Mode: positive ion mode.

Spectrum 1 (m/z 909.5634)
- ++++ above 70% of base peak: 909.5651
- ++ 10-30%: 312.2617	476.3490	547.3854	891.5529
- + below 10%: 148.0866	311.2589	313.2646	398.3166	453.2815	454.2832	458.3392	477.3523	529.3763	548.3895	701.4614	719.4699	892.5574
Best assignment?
Tentative composition C44H77N8O12+. Confidence 0.63. RT = 11.7 min.
Peak assignments: 148.0866 C8H10N3+ | 311.2589 C19H35O3+ | 313.2646 C21H33N2+ | 398.3166 C25H40N3O+ | 891.5529 C44H75N8O11+ loss of H2O | 909.5651 C44H77N8O12+ (precursor)
Chance of each structure for C44H76N8O12 [M+H]+: CCCCCCCC=CCCCCCCCC(=O)NC(Cc1cnc[nH]1)C(O)CC(O)CC(=O)NC(C)C(=O)NC(CCCN(O)C(C)=O)C(=O)NC(CCCN(O)C(C)=O)C(=O)O (in silico), p=0.10 | not listed, p=0.90

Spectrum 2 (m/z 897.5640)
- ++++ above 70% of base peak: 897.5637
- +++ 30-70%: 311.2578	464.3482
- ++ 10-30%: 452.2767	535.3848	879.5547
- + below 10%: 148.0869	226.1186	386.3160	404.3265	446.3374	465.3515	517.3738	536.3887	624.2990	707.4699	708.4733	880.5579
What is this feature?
Tentative composition C43H77N8O12+. Confidence 0.53. RT = 11.7 min.
Peak assignments: 148.0869 C8H10N3+ | 226.1186 C10H16N3O3+ | 311.2578 C19H35O3+ | 386.3160 C24H40N3O+ | 404.3265 C24H42N3O2+ | 446.3374 C26H44N3O3+ | 879.5547 C43H75N8O11+ loss of H2O | 897.5637 C43H77N8O12+ (precursor)

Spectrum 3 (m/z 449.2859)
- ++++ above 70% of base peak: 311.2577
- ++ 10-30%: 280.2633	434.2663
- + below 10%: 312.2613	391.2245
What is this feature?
Candidate ion formulas, none certain: C21H41N2O8+ (73% of fragment height). RT = 11.9 min

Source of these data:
Source: Pseudoalteromonas
MS platform: impact II
Study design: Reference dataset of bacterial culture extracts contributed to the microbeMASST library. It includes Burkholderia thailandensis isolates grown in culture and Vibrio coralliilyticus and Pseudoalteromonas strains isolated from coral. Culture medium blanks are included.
This injection: extract: dried (lyophilized) material; material: bacterial culture from coral isolate
